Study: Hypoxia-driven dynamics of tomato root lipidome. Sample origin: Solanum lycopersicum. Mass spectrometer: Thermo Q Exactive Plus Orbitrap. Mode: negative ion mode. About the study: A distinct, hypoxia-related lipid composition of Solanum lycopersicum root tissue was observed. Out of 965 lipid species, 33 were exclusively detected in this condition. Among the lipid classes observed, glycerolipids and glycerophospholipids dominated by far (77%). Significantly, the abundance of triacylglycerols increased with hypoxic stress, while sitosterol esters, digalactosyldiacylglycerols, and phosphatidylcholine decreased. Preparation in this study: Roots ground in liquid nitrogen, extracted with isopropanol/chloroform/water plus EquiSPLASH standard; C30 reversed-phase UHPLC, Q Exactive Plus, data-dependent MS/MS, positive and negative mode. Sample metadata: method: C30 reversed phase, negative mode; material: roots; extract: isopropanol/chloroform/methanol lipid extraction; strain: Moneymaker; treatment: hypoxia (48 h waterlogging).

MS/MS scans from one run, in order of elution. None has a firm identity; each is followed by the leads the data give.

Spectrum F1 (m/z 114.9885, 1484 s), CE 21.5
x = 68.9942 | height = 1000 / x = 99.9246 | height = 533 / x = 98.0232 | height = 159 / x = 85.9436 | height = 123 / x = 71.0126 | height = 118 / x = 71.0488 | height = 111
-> Likely inorganic or metal-containing ion. A better scan would help confirm this. Confidence 0.78. The spectrum may be mixed.

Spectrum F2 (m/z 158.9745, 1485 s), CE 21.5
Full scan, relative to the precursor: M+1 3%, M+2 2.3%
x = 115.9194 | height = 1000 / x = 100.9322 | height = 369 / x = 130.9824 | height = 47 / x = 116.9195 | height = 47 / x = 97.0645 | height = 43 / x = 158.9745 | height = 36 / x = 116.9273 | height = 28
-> Likely inorganic or metal-containing ion. Confidence 0.80.

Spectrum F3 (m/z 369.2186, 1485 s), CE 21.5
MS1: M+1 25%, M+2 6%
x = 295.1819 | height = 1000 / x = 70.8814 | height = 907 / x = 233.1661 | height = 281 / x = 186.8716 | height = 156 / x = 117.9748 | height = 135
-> Composition C22H29N2O3-; not identified further. A better scan would help confirm this. Confidence 0.91.

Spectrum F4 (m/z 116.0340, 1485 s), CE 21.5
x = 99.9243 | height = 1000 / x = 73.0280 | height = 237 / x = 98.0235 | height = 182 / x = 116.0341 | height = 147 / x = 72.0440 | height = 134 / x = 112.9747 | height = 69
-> Not annotated. The spectrum may be mixed.

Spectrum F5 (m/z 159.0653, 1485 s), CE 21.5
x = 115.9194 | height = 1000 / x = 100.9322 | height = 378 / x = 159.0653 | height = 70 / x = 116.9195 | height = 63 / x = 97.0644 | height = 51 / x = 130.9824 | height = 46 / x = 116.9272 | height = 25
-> Likely inorganic or metal-containing ion. Confidence 0.80. The spectrum may be mixed.

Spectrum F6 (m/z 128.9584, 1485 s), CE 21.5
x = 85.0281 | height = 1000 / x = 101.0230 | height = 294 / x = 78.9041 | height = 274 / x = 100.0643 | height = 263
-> Likely inorganic or metal-containing ion. A better scan would help confirm this. Confidence 0.78. The spectrum may be mixed.

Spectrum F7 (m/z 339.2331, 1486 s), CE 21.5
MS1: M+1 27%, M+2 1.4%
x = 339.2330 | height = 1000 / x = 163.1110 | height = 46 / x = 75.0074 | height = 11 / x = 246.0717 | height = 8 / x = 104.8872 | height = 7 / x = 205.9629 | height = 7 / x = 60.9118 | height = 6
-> Tentatively 2,2`-Methylenebis(6-tert-butyl-p-cresol), Cc1cc(Cc2cc(C)cc(C(C)(C)C)c2O)c(O)c(C(C)(C)C)c1 (C23H32O2, [M-H]-).

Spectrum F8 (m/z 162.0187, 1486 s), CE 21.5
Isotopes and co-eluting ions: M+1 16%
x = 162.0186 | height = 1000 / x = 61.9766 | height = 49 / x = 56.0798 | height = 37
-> Likely inorganic or metal-containing ion. A better scan would help confirm this. Confidence 0.78.

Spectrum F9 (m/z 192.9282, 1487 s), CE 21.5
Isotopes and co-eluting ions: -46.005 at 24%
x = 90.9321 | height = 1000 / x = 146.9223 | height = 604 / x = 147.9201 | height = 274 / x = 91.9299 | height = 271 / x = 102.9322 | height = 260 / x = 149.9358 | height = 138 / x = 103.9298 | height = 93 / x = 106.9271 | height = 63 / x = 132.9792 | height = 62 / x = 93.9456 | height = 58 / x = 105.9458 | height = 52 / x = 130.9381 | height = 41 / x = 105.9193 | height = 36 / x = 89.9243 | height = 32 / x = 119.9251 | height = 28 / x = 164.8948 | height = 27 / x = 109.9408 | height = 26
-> Likely inorganic or metal-containing ion. Confidence 0.80.

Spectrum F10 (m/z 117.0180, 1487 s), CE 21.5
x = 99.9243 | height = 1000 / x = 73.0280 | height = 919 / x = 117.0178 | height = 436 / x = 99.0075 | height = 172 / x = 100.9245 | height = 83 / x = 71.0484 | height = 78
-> Likely inorganic or metal-containing ion. Confidence 0.80. The spectrum may be mixed.

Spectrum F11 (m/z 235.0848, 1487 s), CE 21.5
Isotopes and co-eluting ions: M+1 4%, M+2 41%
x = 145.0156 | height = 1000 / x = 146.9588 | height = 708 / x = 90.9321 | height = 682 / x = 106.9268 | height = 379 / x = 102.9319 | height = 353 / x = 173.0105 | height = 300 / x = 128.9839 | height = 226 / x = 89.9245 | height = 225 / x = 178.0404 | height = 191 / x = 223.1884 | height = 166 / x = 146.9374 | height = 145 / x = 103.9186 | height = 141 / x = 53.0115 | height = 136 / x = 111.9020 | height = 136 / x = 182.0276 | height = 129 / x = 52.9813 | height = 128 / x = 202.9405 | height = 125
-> Likely inorganic or metal-containing ion. A better scan would help confirm this. Confidence 0.78.

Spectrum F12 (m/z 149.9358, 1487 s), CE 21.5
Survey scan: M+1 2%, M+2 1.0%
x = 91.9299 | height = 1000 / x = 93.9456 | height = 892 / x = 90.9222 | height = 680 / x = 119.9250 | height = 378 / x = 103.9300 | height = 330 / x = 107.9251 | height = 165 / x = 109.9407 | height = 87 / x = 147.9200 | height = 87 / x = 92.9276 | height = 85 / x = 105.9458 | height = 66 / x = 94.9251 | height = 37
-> Likely inorganic or metal-containing ion. Confidence 0.80.

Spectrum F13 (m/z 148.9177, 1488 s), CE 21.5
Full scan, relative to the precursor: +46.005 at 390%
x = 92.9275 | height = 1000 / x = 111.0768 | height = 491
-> Likely inorganic or metal-containing ion. A better scan would help confirm this. Confidence 0.78.

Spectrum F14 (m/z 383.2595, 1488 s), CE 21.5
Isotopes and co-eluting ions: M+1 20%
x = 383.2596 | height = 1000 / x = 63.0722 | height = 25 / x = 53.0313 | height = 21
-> Ion formula probably C25H35O3-. A better scan would help confirm this.

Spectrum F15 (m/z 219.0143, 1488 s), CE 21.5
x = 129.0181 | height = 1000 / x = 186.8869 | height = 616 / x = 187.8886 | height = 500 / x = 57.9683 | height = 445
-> Likely inorganic or metal-containing ion. Confidence 0.65.

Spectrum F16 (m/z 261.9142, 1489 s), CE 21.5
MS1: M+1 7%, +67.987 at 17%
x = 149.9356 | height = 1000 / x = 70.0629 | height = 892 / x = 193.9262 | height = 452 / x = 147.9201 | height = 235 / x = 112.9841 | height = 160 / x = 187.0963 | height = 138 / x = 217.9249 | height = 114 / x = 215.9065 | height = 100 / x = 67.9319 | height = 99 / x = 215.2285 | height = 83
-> Likely inorganic or metal-containing ion. Confidence 0.80.

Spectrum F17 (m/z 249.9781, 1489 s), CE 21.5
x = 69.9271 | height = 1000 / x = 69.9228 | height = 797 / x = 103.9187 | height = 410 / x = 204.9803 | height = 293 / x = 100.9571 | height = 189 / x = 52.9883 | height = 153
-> Likely inorganic or metal-containing ion. Confidence 0.80. The spectrum may be mixed.

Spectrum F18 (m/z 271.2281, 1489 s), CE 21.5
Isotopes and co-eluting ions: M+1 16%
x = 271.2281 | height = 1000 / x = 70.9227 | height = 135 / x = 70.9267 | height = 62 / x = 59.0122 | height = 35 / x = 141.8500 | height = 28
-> Ion formula probably C16H31O3-.

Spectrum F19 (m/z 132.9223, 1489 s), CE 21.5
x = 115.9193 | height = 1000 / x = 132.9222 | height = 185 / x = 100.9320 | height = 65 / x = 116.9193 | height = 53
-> Likely inorganic or metal-containing ion. A better scan would help confirm this. Confidence 0.78.
